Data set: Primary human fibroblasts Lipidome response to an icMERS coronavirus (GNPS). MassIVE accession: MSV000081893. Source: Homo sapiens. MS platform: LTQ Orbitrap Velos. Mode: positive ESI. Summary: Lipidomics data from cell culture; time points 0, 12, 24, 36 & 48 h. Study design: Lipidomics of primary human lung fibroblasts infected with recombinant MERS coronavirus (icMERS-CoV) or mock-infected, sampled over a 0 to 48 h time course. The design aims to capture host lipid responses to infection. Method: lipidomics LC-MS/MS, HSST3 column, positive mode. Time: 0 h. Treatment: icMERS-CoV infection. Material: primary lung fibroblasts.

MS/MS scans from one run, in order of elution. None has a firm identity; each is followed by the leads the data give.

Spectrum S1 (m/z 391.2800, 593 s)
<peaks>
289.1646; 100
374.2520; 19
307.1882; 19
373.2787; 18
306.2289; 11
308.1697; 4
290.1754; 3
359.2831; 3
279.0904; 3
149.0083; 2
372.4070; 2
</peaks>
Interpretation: Precursor loses NH3 to 374.2520. Ranked ion formulas (unconfirmed): C19H39N2O6+ 0.91. Assuming C19H39N2O6+: assigned ions: 374.2520 C19H36NO6+, 289.1646 C14H25O6+. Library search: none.

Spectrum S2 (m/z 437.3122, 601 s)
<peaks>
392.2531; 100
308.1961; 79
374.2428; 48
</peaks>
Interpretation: Tentative composition C23H41N4O4+. (p = 0.54).
Assigned peaks: 308.1961 = C16H26N3O3+ | 374.2428 = C21H32N3O3+ (loss of C2H9NO) | 392.2531 = C21H34N3O4+ (loss of C2H7N)

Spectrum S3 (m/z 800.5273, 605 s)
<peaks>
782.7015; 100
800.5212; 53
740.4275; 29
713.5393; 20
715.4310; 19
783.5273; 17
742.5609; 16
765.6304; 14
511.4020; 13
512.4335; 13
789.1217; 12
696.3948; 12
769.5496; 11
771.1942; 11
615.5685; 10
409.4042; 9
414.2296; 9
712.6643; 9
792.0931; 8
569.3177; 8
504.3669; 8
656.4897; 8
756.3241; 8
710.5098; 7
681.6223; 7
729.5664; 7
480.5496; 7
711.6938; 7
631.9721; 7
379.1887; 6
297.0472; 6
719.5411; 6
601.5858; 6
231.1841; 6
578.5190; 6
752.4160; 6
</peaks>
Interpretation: Tentative composition C42H70N7O8+. This ion alone may not settle the call. Much of the strong signal is not assigned to this ion.

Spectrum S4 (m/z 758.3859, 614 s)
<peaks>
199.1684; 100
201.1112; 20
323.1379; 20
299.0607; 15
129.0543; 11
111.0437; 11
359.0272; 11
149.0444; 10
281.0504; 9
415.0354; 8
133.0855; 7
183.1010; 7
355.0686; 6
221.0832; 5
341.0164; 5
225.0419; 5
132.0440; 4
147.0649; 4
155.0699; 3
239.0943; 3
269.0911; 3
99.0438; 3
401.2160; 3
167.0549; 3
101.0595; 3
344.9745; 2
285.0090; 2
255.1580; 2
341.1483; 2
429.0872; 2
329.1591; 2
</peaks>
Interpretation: Ranked ion formulas (unconfirmed): C39H56N3O12+ 0.09. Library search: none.

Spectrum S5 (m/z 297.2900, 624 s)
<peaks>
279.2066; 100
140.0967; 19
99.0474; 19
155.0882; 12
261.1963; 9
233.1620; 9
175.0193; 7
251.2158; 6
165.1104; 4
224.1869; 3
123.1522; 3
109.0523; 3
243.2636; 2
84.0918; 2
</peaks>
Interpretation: The ion is C18H37N2O+. This scan alone may not settle the call. Much of the strong signal is not assigned to this ion.

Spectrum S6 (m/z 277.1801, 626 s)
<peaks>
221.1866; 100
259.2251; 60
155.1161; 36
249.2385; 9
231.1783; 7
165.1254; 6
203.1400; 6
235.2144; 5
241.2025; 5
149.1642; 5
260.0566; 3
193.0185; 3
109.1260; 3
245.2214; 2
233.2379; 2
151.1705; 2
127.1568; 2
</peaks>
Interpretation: The ion is C17H25O3+. This scan alone may not settle the call. Much of the strong signal is not assigned to this ion.

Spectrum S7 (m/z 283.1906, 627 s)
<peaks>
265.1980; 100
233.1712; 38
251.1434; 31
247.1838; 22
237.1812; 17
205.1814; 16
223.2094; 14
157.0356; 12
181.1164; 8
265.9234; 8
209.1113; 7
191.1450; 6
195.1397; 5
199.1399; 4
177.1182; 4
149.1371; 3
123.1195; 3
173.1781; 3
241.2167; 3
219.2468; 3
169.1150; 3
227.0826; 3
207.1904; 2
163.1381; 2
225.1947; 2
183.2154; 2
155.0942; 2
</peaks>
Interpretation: Tentative composition C16H27O4+. This scan alone may not settle the call. Much of the strong signal is not assigned to this ion.

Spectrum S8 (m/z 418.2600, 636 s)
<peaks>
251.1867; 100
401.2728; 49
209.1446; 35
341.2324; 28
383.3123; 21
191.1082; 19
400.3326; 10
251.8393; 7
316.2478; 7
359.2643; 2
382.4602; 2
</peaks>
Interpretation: The ion is C24H36NO5+. This scan alone may not settle the call.

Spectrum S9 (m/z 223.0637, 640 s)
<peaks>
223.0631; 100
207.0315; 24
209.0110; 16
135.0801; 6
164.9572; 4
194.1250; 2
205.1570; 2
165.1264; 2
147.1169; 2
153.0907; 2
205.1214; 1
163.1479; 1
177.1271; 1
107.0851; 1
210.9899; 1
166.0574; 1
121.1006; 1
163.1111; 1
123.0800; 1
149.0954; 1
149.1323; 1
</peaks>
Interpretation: Likely siloxane background ion. (p = 0.95)

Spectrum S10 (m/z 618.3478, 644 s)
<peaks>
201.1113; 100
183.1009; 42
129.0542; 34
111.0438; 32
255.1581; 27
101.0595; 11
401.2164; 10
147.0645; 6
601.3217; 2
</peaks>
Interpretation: Likely (AA-BD)3 cyclic, O=C1CCCCC(=O)OCCCCOC(=O)CCCCC(=O)OCCCCOC(=O)CCCCC(=O)OCCCCO1 (C30H48O12, [M+NH4]+). Class: Carboxylic acids and derivatives. (p = 0.82).
Possible structures for C30H48O12 [M+NH4]+ (probability): (AA-BD)3 cyclic, O=C1CCCCC(=O)OCCCCOC(=O)CCCCC(=O)OCCCCOC(=O)CCCCC(=O)OCCCCO1 0.82 | none of these 0.18
Assigned peaks: 101.0595 = C5H9O2+ | 111.0438 = C6H7O2+ | 129.0542 = C6H9O3+ | 147.0645 = C6H11O4+ | 183.1009 = C10H15O3+ | 201.1113 = C10H17O4+ | 255.1581 = C14H23O4+ | 401.2164 = C20H33O8+

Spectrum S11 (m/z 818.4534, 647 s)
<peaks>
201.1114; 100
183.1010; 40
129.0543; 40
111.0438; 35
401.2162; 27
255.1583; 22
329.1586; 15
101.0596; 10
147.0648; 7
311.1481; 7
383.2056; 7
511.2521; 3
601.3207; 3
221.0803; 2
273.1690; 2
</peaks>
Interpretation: Tentatively O=C1CCCCC(=O)OCCCCOC(=O)CCCCC(=O)OCCCCOC(=O)CCCCC(=O)OCCCCOC(=O)CCCCC(=O)OCCCCO1 (C40H64O16, [M+NH4]+). (p = 0.61).
Possible structures for C40H64O16 [M+NH4]+ (probability): O=C1CCCCC(=O)OCCCCOC(=O)CCCCC(=O)OCCCCOC(=O)CCCCC(=O)OCCCCOC(=O)CCCCC(=O)OCCCCO1 0.61 | none of these 0.39
Assigned peaks: 101.0596 = C5H9O2+ | 111.0438 = C6H7O2+ | 129.0543 = C6H9O3+ | 147.0648 = C6H11O4+ | 183.1010 = C10H15O3+ | 201.1114 = C10H17O4+ | 255.1583 = C14H23O4+ | 311.1481 = C16H23O6+ | 329.1586 = C16H25O7+ | 383.2056 = C20H31O7+ | 401.2162 = C20H33O8+

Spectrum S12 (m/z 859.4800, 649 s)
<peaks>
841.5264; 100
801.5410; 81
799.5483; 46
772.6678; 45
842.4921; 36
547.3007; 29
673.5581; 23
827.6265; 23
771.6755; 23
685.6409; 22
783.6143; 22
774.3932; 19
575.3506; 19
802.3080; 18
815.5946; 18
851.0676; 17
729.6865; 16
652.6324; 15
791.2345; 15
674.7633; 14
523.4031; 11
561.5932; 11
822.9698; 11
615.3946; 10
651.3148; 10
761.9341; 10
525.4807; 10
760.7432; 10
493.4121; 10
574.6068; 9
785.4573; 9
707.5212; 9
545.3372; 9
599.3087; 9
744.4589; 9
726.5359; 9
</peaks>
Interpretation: Tentative composition C42H71N2O16+. This ion alone may not settle the call. Much of the strong signal is not assigned to this ion.

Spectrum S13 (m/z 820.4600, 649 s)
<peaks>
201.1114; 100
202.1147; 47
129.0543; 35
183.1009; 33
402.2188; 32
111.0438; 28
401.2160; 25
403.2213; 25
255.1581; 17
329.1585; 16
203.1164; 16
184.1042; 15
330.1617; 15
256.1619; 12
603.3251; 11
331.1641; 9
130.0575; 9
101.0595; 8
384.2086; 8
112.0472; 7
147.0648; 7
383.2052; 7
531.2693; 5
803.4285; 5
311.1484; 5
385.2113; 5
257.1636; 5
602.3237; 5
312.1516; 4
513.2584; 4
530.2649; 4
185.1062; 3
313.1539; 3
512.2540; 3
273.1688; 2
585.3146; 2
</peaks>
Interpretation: Tentative composition C40H68NO16+. The selected precursor is its M+2 isotope peak. (p = 0.67)

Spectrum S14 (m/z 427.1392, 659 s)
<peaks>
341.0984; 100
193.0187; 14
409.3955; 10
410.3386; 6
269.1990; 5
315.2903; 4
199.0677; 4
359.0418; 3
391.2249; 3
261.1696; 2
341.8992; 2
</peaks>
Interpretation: Tentative composition C23H23O8+. This scan alone may not settle the call. Much of the strong signal is not assigned to this ion.

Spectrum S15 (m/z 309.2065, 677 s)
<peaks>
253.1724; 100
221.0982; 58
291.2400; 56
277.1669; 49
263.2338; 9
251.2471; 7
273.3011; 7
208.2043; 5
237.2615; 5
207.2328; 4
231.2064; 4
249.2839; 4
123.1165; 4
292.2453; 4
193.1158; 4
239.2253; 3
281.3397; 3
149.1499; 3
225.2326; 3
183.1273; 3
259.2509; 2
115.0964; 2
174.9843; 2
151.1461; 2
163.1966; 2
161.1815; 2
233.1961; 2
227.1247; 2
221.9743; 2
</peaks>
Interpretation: The ion is C18H29O4+. This scan alone may not settle the call. Much of the strong signal is not assigned to this ion.

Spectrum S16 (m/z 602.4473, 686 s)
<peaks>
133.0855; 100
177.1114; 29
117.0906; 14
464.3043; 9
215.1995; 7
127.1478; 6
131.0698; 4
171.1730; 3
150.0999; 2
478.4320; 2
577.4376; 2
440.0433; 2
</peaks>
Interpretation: Tentatively CCCCCCCCCOCCOCCOCCOCCOCCOCCOCCOCCOCCOCCO (C29H60O11, [M+NH4]+). (p = 0.60).
Possible structures for C29H60O11 [M+NH4]+ (probability): CCCCCCCCCOCCOCCOCCOCCOCCOCCOCCOCCOCCOCCO 0.60 | none of these 0.40
Assigned peaks: 117.0906 = C6H13O2+ | 127.1478 = C9H19+ | 133.0855 = C6H13O3+ | 177.1114 = C8H17O4+ | 215.1995 = C13H27O2+
